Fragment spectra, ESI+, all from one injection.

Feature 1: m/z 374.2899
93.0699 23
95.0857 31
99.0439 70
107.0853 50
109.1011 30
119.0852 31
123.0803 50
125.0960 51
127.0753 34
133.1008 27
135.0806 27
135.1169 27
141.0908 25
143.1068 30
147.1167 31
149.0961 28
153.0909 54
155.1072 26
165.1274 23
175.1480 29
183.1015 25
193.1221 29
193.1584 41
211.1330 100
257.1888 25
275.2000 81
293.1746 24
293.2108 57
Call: Ion formula probably C20H40NO5+. The call may need more than this one scan. Retention time: 213 s.
Fragment ions: 93.0699 C7H9+ | 95.0857 C7H11+ | 99.0439 C5H7O2+ | 107.0853 C8H11+ | 109.1011 C8H13+ | 119.0852 C9H11+ | 123.0803 C8H11O+ | 125.0960 C8H13O+ | 127.0753 C7H11O2+ | 133.1008 C10H13+ | 135.0806 C9H11O+ | 135.1169 C10H15+ | 141.0908 C8H13O2+ | 143.1068 C8H15O2+ | 147.1167 C11H15+ | 149.0961 C10H13O+ | 153.0909 C9H13O2+ | 155.1072 C9H15O2+ | 165.1274 C11H17O+ | 175.1480 C13H19+ | 183.1015 C10H15O3+ | 193.1221 C12H17O2+ | 193.1584 C13H21O+ | 257.1888 C18H25O+ | 275.2000 C18H27O2+ (loss of C2H13NO3) | 293.2108 C18H29O3+ (loss of C2H11NO2)

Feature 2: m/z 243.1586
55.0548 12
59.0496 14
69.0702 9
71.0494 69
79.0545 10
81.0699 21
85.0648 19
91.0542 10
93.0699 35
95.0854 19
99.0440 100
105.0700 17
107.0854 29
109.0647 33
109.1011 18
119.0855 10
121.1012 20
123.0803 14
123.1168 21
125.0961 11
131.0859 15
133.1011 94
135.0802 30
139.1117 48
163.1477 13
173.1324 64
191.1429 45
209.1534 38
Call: Likely formula C13H22O4 ([M+H]+, ion C13H23O4+). Retention time: 224 s.
Fragment ions: 55.0548 C4H7+ | 59.0496 C3H7O+ | 69.0702 C5H9+ | 71.0494 C4H7O+ | 79.0545 C6H7+ | 81.0699 C6H9+ | 85.0648 C5H9O+ | 91.0542 C7H7+ | 93.0699 C7H9+ | 95.0854 C7H11+ | 99.0440 C5H7O2+ | 105.0700 C8H9+ | 107.0854 C8H11+ | 109.0647 C7H9O+ | 109.1011 C8H13+ | 119.0855 C9H11+ | 121.1012 C9H13+ | 123.0803 C8H11O+ | 123.1168 C9H15+ | 125.0961 C8H13O+ | 131.0859 C10H11+ | 133.1011 C10H13+ | 139.1117 C9H15O+ | 163.1477 C12H19+ (loss of CH4O4)

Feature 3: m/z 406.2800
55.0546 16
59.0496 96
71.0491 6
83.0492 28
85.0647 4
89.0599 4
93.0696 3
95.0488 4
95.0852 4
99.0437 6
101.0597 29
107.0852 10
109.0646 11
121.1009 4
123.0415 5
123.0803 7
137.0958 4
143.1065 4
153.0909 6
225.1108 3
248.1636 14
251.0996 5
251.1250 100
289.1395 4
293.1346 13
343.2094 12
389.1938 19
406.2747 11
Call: Fragments with one fitting formula: 107.0852 C8H11+, 101.0597 C5H9O2+, 83.0492 C5H7O+, 71.0491 C4H7O+, 59.0496 C3H7O+, 55.0546 C4H7+. No confident formula. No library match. Retention time: 226 s.

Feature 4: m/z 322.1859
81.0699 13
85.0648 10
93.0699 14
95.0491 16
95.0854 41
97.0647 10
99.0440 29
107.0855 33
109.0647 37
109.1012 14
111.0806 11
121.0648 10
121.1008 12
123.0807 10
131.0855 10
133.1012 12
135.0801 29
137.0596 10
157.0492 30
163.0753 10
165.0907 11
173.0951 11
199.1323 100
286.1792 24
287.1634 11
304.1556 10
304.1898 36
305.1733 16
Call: Ion formula probably C14H28NO7+. The call may need more than this one scan. Retention time: 234 s.
Fragment ions: 81.0699 C6H9+ | 85.0648 C5H9O+ | 93.0699 C7H9+ | 95.0491 C6H7O+ | 95.0854 C7H11+ | 97.0647 C6H9O+ | 99.0440 C5H7O2+ | 107.0855 C8H11+ | 109.0647 C7H9O+ | 109.1012 C8H13+ | 111.0806 C7H11O+ | 121.0648 C8H9O+ | 121.1008 C9H13+ | 123.0807 C8H11O+ | 131.0855 C10H11+ | 133.1012 C10H13+ | 135.0801 C9H11O+ | 137.0596 C8H9O2+ | 157.0492 C7H9O4+ | 163.0753 C10H11O2+ | 165.0907 C10H13O2+ | 173.0951 C12H13O+ | 199.1323 C11H19O3+

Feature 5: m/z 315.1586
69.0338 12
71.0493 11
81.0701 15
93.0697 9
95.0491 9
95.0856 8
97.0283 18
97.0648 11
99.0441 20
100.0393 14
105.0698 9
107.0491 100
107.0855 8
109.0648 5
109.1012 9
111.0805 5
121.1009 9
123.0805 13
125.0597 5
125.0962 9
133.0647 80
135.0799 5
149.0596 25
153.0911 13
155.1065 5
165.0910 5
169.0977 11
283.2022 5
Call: Tentatively Platyphyllonol, O=C(CCc1ccc(O)cc1)CC(O)CCc1ccc(O)cc1 (C19H22O4, [M+H]+). Retention time: 236 s.
Chance of each structure for C19H22O4 [M+H]+: Platyphyllonol, O=C(CCc1ccc(O)cc1)CC(O)CCc1ccc(O)cc1: 0.52 | something else: 0.48
Fragment ions: 69.0338 C4H5O+ | 71.0493 C4H7O+ | 81.0701 C6H9+ | 93.0697 C7H9+ | 95.0491 C6H7O+ | 95.0856 C7H11+ | 97.0283 C5H5O2+ | 97.0648 C6H9O+ | 99.0441 C5H7O2+ | 105.0698 C8H9+ | 107.0491 C7H7O+ | 107.0855 C8H11+ | 109.0648 C7H9O+ | 109.1012 C8H13+ | 111.0805 C7H11O+ | 121.1009 C9H13+ | 123.0805 C8H11O+ | 125.0597 C7H9O2+ | 125.0962 C8H13O+ | 133.0647 C9H9O+ | 135.0799 C9H11O+ | 149.0596 C9H9O2+ | 153.0911 C9H13O2+ | 155.1065 C9H15O2+ | 165.0910 C10H13O2+

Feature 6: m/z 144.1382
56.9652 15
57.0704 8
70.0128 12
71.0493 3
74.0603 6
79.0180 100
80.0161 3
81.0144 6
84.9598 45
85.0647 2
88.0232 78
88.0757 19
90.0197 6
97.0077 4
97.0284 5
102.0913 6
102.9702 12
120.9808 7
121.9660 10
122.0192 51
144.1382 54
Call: Likely formula C8H17NO ([M+H]+, ion C8H18NO+). Much of the strong signal is not assigned to this ion. Retention time: 240 s.

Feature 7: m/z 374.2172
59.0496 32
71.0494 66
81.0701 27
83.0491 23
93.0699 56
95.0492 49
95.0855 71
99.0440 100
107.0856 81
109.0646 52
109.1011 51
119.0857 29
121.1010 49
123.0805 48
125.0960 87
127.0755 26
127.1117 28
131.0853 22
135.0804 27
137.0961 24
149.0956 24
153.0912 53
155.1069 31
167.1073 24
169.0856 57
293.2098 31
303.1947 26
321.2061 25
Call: Ranked ion formulas (unconfirmed): C18H32NO7+, score 0.87. Assuming C18H32NO7+: fragment formulas: 169.0856 C9H13O3+, 167.1073 C10H15O2+, 155.1069 C9H15O2+, 153.0912 C9H13O2+, 149.0956 C10H13O+, 137.0961 C9H13O+, 135.0804 C9H11O+, 131.0853 C10H11+, 127.1117 C8H15O+, 127.0755 C7H11O2+, 125.0960 C8H13O+, 123.0805 C8H11O+, 121.1010 C9H13+, 119.0857 C9H11+, 109.1011 C8H13+, 109.0646 C7H9O+, 107.0856 C8H11+, 99.0440 C5H7O2+, 95.0855 C7H11+, 95.0492 C6H7O+, 93.0699 C7H9+, 83.0491 C5H7O+, 81.0701 C6H9+, 71.0494 C4H7O+, 59.0496 C3H7O+. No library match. Retention time: 243 s.

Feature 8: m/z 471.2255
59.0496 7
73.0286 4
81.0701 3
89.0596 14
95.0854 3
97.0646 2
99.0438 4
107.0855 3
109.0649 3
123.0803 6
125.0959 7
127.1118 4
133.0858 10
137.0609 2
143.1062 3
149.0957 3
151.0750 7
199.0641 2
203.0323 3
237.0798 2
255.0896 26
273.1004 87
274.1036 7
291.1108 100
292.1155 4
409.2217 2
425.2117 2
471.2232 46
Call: Fragments with one fitting formula: 133.0858 C6H13O3+, 123.0803 C8H11O+, 89.0596 C4H9O2+, 59.0496 C3H7O+. Ranked ion formulas (unconfirmed): C20H41O8P2+, score 0.12. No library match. Retention time: 248 s.

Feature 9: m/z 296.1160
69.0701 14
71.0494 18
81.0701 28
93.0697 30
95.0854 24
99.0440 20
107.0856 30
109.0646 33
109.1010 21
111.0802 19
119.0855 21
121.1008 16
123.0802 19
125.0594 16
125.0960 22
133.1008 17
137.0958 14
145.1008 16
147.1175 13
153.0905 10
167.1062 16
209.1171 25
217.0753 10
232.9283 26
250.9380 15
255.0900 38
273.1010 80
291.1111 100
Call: Fragments with one fitting formula: 147.1175 C11H15+, 145.1008 C11H13+, 133.1008 C10H13+, 125.0960 C8H13O+, 121.1008 C9H13+, 119.0855 C9H11+, 109.1010 C8H13+, 107.0856 C8H11+, 99.0440 C5H7O2+, 95.0854 C7H11+, 93.0697 C7H9+, 81.0701 C6H9+, 71.0494 C4H7O+, 69.0701 C5H9+. No confident formula. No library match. Retention time: 249 s.

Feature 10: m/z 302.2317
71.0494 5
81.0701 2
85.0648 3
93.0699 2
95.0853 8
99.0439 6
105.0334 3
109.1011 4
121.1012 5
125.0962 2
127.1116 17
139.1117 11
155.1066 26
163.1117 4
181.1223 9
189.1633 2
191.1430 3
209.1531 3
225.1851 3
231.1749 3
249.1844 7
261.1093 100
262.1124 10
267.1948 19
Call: Likely formula C16H28O4 ([M+NH4]+, ion C16H32NO4+). Much of the strong signal is not assigned to this ion. Retention time: 250 s.

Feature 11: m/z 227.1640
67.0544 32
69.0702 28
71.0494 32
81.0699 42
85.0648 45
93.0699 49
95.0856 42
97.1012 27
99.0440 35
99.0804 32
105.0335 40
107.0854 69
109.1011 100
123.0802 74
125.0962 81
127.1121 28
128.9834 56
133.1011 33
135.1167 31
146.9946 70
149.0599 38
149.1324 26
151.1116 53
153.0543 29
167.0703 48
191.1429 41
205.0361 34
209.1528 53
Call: Likely formula C13H22O3 ([M+H]+, ion C13H23O3+). Retention time: 251 s.
Fragment ions: 67.0544 C5H7+ | 69.0702 C5H9+ | 71.0494 C4H7O+ | 81.0699 C6H9+ | 85.0648 C5H9O+ | 93.0699 C7H9+ | 95.0856 C7H11+ | 97.1012 C7H13+ | 99.0440 C5H7O2+ | 99.0804 C6H11O+ | 105.0335 C7H5O+ | 107.0854 C8H11+ | 109.1011 C8H13+ | 123.0802 C8H11O+ | 125.0962 C8H13O+ | 127.1121 C8H15O+ | 133.1011 C10H13+ (loss of C3H10O3) | 135.1167 C10H15+ (loss of C3H8O3) | 149.1324 C11H17+ (loss of C2H6O3) | 151.1116 C10H15O+ (loss of C3H8O2) | 191.1429 C13H19O+ (loss of 2 H2O) | 209.1528 C13H21O2+ (loss of H2O)

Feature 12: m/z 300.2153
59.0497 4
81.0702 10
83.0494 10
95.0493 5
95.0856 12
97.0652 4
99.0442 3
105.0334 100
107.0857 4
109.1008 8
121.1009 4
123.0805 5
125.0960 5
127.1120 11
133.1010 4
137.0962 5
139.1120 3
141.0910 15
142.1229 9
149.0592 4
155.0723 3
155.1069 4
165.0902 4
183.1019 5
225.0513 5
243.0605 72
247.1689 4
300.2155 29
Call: Ion formula probably C16H30NO4+. A better scan would help confirm this. Retention time: 257 s.
Fragment ions: 59.0497 C3H7O+ | 81.0702 C6H9+ | 83.0494 C5H7O+ | 95.0493 C6H7O+ | 95.0856 C7H11+ | 97.0652 C6H9O+ | 105.0334 C7H5O+ | 107.0857 C8H11+ | 109.1008 C8H13+ | 123.0805 C8H11O+ | 125.0960 C8H13O+ | 127.1120 C8H15O+ | 137.0962 C9H13O+ | 141.0910 C8H13O2+ | 142.1229 C8H16NO+ | 149.0592 C9H9O2+ | 165.0902 C10H13O2+ | 183.1019 C10H15O3+ | 247.1689 C16H23O2+ (loss of 2 H2O + NH3) | 300.2155 C16H30NO4+ precursor

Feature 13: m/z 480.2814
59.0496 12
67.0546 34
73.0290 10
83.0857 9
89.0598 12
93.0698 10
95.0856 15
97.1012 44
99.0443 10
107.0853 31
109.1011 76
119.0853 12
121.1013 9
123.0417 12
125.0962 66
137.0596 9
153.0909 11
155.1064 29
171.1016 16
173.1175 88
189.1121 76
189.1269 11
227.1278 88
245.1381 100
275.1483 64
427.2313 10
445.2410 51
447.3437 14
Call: Ion formula probably C22H42NO10+. Retention time: 261 s.
Fragment ions: 59.0496 C3H7O+ | 67.0546 C5H7+ | 73.0290 C3H5O2+ | 83.0857 C6H11+ | 89.0598 C4H9O2+ | 93.0698 C7H9+ | 95.0856 C7H11+ | 97.1012 C7H13+ | 99.0443 C5H7O2+ | 107.0853 C8H11+ | 109.1011 C8H13+ | 119.0853 C9H11+ | 121.1013 C9H13+ | 125.0962 C8H13O+ | 137.0596 C8H9O2+ | 153.0909 C9H13O2+ | 155.1064 C9H15O2+ | 171.1016 C9H15O3+ | 173.1175 C9H17O3+ | 189.1121 C9H17O4+ | 189.1269 C13H17O+ | 227.1278 C12H19O4+ | 245.1381 C12H21O5+ | 275.1483 C13H23O6+ | 427.2313 C22H35O8+ (loss of 2 H2O + NH3) | 445.2410 C22H37O9+ (loss of H2O + NH3)

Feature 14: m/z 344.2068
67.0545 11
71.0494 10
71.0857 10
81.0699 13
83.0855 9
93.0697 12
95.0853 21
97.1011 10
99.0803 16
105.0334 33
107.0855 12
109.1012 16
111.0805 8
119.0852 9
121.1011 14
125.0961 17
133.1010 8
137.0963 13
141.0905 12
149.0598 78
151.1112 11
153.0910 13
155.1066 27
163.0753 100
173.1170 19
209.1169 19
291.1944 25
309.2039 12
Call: Ion formula probably C17H30NO6+. This ion alone may not settle the call. Retention time: 263 s.
Fragment ions: 67.0545 C5H7+ | 71.0494 C4H7O+ | 71.0857 C5H11+ | 81.0699 C6H9+ | 83.0855 C6H11+ | 93.0697 C7H9+ | 95.0853 C7H11+ | 97.1011 C7H13+ | 99.0803 C6H11O+ | 105.0334 C7H5O+ | 107.0855 C8H11+ | 109.1012 C8H13+ | 111.0805 C7H11O+ | 119.0852 C9H11+ | 121.1011 C9H13+ | 125.0961 C8H13O+ | 133.1010 C10H13+ | 137.0963 C9H13O+ | 141.0905 C8H13O2+ | 149.0598 C9H9O2+ | 151.1112 C10H15O+ | 153.0910 C9H13O2+ | 155.1066 C9H15O2+ | 163.0753 C10H11O2+ | 173.1170 C9H17O3+ | 209.1169 C12H17O3+

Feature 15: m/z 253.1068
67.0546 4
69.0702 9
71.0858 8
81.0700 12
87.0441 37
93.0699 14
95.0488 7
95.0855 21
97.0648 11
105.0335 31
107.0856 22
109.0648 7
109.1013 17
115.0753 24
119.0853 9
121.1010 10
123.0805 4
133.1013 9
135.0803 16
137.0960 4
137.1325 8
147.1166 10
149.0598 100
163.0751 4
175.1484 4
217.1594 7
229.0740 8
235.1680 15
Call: Ion formula probably C13H17O5+. May be an in-source fragment. Retention time: 266 s.
Fragment ions: 67.0546 C5H7+ | 69.0702 C5H9+ | 71.0858 C5H11+ | 81.0700 C6H9+ | 87.0441 C4H7O2+ | 93.0699 C7H9+ | 95.0488 C6H7O+ | 95.0855 C7H11+ | 97.0648 C6H9O+ | 105.0335 C7H5O+ | 107.0856 C8H11+ | 109.0648 C7H9O+ | 109.1013 C8H13+ | 115.0753 C6H11O2+ | 119.0853 C9H11+ | 121.1010 C9H13+ | 123.0805 C8H11O+ | 133.1013 C10H13+ | 135.0803 C9H11O+ | 137.0960 C9H13O+ | 137.1325 C10H17+ | 147.1166 C11H15+ | 149.0598 C9H9O2+ | 163.0751 C10H11O2+ (loss of C3H6O3)

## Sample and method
Mass spectrometer: Q Exactive
Method: C18 RP-UHPLC Q Exactive positive
Run type: blank
Dataset: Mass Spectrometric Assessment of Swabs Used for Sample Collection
